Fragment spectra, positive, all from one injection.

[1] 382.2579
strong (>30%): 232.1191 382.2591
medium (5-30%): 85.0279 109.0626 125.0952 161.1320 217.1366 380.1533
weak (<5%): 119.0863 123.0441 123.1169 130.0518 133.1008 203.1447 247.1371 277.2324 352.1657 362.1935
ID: Ion formula probably C21H36NO5+. This scan alone may not settle the call. Confidence 0.73. RT = 314 s.
Annotated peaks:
  382.2591: precursor
  232.1191: C10H18NO5+
  161.1320: C12H17+
  133.1008: C10H13+
  125.0952: C8H13O+
  123.1169: C9H15+
  123.0441: C7H7O2+
  119.0863: C9H11+
  85.0279: C4H5O2+

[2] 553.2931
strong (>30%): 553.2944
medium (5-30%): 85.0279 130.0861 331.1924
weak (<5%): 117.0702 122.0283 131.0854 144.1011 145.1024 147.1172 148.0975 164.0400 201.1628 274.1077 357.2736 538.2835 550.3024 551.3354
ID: Small ions: 148.0975 C6H14NO3+, 147.1172 C11H15+, 131.0854 C10H11+, 117.0702 C9H9+, 85.0279 C4H5O2+. No confident formula. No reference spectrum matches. RT = 315 s

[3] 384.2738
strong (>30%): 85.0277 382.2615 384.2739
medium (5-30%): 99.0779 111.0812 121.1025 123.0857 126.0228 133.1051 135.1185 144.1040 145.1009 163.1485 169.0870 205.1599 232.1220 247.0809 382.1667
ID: Ion formula probably C21H38NO5+. RT = 318 s

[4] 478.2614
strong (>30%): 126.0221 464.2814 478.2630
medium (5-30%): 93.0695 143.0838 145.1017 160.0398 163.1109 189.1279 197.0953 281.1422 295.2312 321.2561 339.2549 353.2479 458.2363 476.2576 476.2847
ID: Ion formula probably C26H40NO5S+. Class: Steroids and steroid derivatives. Confidence 0.60. RT = 320 s.
Annotated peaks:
  478.2630: precursor
  353.2479: C24H33O2+
  321.2561: C24H33+
  281.1422: C12H25O5S+
  197.0953: C14H13O+
  189.1279: C13H17O+
  163.1109: C11H15O+
  160.0398: C9H6NO2+
  145.1017: C11H13+
  126.0221: C2H8NO3S+
  93.0695: C7H9+

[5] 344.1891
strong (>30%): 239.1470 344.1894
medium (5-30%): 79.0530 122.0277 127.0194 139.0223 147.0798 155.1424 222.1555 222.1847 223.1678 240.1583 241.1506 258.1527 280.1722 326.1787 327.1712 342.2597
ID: Ion formula probably C17H30NO4S+. Confidence 0.60. RT = 321 s.
Annotated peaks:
  344.1894: precursor
  326.1787: C17H28NO3S+ (loss of H2O)
  280.1722: C16H26NOS+ (loss of CH2O2 + H2O)
  258.1527: C13H24NO2S+ (loss of C4H6O2)
  240.1583: C13H22NO3+
  239.1470: C14H23OS+
  222.1847: C14H24NO+
  155.1424: C10H19O+
  147.0798: C10H11O+
  122.0277: C3H8NO2S+

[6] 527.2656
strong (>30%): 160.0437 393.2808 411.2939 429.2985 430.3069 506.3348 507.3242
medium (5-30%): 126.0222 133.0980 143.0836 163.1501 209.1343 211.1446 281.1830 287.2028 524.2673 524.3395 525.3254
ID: Ion formula probably C27H43O8S+. This scan alone may not settle the call. RT = 323 s

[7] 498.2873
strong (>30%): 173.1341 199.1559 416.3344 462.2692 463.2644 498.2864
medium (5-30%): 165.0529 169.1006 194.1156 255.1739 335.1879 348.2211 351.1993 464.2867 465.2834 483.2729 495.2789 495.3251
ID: Ion formula probably C26H44NO6S+. This scan alone may not settle the call. RT = 323 s

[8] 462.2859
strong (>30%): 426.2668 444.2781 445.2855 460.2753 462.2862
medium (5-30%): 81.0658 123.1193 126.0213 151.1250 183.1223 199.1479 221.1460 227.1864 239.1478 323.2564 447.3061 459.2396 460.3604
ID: Ion formula probably C26H40NO6+. RT = 324 s

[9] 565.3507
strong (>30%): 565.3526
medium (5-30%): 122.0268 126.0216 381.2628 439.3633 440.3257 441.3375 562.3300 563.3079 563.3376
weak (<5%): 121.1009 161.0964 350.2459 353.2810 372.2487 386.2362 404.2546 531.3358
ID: C27H53N2O8S+; most likely C27H52N2O8S as [M+H]+. No structure assigned. This scan alone may not settle the call. Confidence 0.84. RT = 326 s.
Candidates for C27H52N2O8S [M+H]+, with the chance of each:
  0.18 C[N+](C)(C)CC(CC(=O)[O-])OC(=O)CCCCCCCCCCCCCCCCC(=O)NCCS(=O)(=O)O (in silico)
  0.82 not listed
Annotated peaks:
  565.3526: precursor
  441.3375: C26H49O3S+
  440.3257: C24H44N2O5+•
  404.2546: C24H36O5+•
  386.2362: C20H36NO4S+
  381.2628: C22H37O5+
  353.2810: C20H37N2O3+
  161.0964: C11H13O+
  126.0216: C2H8NO3S+
  122.0268: C3H8NO2S+
  121.1009: C9H13+

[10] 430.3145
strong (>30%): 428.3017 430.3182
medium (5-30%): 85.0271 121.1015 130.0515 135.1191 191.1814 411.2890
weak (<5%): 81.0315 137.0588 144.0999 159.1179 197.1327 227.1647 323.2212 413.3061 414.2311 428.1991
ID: Ion formula probably C23H44NO6+. This scan alone may not settle the call. RT = 328 s

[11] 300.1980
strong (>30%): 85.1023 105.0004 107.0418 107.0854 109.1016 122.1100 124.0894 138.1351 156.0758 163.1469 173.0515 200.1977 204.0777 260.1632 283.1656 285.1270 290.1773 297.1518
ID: Ion formula probably C16H30NO2S+. This scan alone may not settle the call. RT = 328 s

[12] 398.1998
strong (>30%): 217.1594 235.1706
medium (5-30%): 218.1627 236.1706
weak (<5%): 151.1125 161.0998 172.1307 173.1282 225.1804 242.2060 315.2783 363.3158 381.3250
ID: Ion formula probably C20H32NO5S+. Confidence 0.67. RT = 329 s.
Annotated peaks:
  235.1706: C15H23O2+
  217.1594: C15H21O+
  151.1125: C10H15O+

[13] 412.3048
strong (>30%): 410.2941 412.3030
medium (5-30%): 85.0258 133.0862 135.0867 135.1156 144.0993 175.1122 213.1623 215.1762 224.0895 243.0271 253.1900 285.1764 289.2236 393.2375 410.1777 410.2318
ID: Ion formula probably C23H42NO5+. This scan alone may not settle the call. RT = 329 s

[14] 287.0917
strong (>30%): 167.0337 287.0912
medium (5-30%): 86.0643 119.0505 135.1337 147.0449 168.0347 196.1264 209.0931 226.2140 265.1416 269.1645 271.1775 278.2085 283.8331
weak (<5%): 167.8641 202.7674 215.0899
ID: [M+H]+ of C16H14O5; a weak lead is Sakuranetin, COc1cc(O)c2c(c1)OC(c1ccc(O)cc1)CC2=O or something close to it. Confidence 0.68. RT = 330 s.
Candidates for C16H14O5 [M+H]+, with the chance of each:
  0.34 Sakuranetin, COc1cc(O)c2c(c1)OC(c1ccc(O)cc1)CC2=O
  0.06 Poriol, Cc1c(O)cc2c(c1O)C(=O)CC(c1ccc(O)cc1)O2
  0.06 COc1cc(O)c2c(c1)C(=O)CC(c1ccc(O)cc1)O2
  0.03 COc1cc(O)cc2c1C(=O)CC(c1ccc(O)cc1)O2
  0.51 not listed
Annotated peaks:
  287.0912: precursor
  167.0337: C8H7O4+
  147.0449: C9H7O2+

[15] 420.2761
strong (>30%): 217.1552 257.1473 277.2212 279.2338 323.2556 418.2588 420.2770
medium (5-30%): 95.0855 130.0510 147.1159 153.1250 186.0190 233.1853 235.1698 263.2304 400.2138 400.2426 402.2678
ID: Ion formula probably C24H38NO5+. This scan alone may not settle the call. RT = 330 s

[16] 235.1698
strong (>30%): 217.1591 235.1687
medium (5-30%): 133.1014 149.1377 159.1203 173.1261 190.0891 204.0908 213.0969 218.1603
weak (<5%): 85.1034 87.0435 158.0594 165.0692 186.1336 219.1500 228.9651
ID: C15H23O2+; most likely C15H22O2 as [M+H]+. No structure assigned. Confidence 0.72. RT = 331 s.
Candidates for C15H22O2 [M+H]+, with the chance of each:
  0.12 C=CC12CCC(C1)C(C)(C)C(=O)C21CCCO1
  0.88 not listed
Annotated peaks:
  235.1687: precursor
  217.1591: C15H21O+ (loss of H2O)
  133.1014: C10H13+
  87.0435: C4H7O2+

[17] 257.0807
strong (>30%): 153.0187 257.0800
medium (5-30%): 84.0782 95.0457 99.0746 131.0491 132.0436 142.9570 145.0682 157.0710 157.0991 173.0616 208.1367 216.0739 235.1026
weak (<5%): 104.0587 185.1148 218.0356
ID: [M+H]+ of C15H12O4; a weak lead is Pinocembrin, O=C1CC(c2ccccc2)Oc2cc(O)cc(O)c21 or something close to it. Confidence 0.65. RT = 331 s.
Candidates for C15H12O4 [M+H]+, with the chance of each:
  0.34 Pinocembrin, O=C1CC(c2ccccc2)Oc2cc(O)cc(O)c21
  0.05 Pinocembrin chalcone, O=C(C=Cc1ccccc1)c1c(O)cc(O)cc1O
  0.61 not listed
Annotated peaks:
  257.0800: precursor
  153.0187: C7H5O4+
  131.0491: C9H7O+

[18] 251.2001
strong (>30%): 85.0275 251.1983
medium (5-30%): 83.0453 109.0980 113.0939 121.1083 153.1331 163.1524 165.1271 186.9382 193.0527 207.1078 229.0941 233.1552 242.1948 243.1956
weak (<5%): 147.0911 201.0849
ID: Small ions: 85.0275 C4H5O2+. No confident formula. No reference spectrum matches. RT = 332 s

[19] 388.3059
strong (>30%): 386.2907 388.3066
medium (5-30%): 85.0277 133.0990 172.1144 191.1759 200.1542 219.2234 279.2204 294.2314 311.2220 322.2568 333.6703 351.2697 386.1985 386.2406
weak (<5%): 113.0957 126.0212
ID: Ion formula probably C21H42NO5+. RT = 334 s

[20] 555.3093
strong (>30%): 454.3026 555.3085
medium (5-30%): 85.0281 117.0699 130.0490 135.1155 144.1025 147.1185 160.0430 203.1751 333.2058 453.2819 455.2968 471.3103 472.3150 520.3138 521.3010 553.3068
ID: Small ions: 144.1025 C7H14NO2+, 130.0490 C5H8NO3+, 117.0699 C9H9+, 85.0281 C4H5O2+. No confident formula. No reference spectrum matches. RT = 335 s

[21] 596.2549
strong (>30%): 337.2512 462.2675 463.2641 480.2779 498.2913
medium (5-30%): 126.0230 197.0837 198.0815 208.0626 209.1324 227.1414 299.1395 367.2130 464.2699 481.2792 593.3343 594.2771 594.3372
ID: [M+H]+ of C26H45NO10S2; a weak lead is 3-Sulfocholyltaurine, CC(CCC(=O)NCCS(=O)(=O)O)C1CCC2C3C(O)CC4CC(OS(=O)(=O)O)CCC4(C)C3CC(O)C12C or something close to it. Class: Steroids and steroid derivatives. Confidence 0.51. RT = 336 s.
Candidates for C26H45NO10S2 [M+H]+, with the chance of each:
  0.32 3-Sulfocholyltaurine, CC(CCC(=O)NCCS(=O)(=O)O)C1CCC2C3C(O)CC4CC(OS(=O)(=O)O)CCC4(C)C3CC(O)C12C
  0.07 CC(CCC(=O)NCCS(=O)(=O)O)C1CCC2C3C(OS(=O)(=O)O)CC4CC(O)CCC4(C)C3CC(O)C12C
  0.03 CC(CCC(=O)NCCS(=O)(=O)O)C1CCC2C3C(OS(=O)(=O)O)C(O)C4CC(O)CCC4(C)C3CCC12C
  0.58 not listed
Annotated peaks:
  498.2913: C26H44NO6S+ (loss of H2O4S)
  480.2779: C22H42NO10+
  462.2675: C22H40NO9+
  337.2512: C24H33O+
  209.1324: C16H17+
  208.0626: C7H14NO4S+
  197.0837: C7H17O4S+

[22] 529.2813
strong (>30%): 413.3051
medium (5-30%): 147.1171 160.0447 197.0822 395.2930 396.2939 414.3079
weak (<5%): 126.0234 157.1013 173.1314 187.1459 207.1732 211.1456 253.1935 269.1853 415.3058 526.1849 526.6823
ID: Ion formula probably C27H45O8S+. This scan alone may not settle the call. RT = 336 s

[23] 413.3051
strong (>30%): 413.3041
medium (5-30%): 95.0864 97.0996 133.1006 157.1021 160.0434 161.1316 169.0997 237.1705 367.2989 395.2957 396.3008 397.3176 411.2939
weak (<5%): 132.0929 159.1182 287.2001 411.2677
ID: C27H41O3+; most likely C27H40O3 as [M+H]+. No structure assigned. RT = 338 s

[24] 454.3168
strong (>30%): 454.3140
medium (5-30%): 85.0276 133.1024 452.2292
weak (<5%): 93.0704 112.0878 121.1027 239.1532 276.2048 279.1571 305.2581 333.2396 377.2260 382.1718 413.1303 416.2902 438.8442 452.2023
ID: Small ions: 93.0704 C7H9+, 85.0276 C4H5O2+. No confident formula. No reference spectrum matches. RT = 339 s

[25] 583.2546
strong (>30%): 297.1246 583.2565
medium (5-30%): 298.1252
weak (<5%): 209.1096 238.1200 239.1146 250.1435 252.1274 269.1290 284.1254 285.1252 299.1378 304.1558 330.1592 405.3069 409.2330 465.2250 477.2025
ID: C33H35N4O6+; most likely C33H34N4O6 as [M+H]+. No structure assigned. Confidence 0.87. RT = 341 s.
Candidates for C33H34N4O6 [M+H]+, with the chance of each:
  0.18 C=CC1=C(C)C(=O)NC1=Cc1[nH]c(Cc2[nH]c3c(c2CCC(=O)O)C(C)C2=C(C=C)C(=O)NC2=C3)c(CCC(=O)O)c1C
  0.04 COc1cn2c(c(Cc3c4n(cc(OC)c3=O)-c3c(ccnc3CC(C)C)C4O)c1=O)C(=O)c1ccnc(CC(C)C)c1-2 (in silico)
  0.78 not listed
Annotated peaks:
  583.2565: precursor
  477.2025: C27H29N2O6+
  330.1592: C21H20N3O+
  304.1558: C17H22NO4+
  299.1378: C17H19N2O3+
  297.1246: C17H17N2O3+
  269.1290: C16H17N2O2+
  250.1435: C14H20NO3+
  239.1146: C10H15N4O3+

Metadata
Species: Mus musculus
MS platform: maXis
Preparation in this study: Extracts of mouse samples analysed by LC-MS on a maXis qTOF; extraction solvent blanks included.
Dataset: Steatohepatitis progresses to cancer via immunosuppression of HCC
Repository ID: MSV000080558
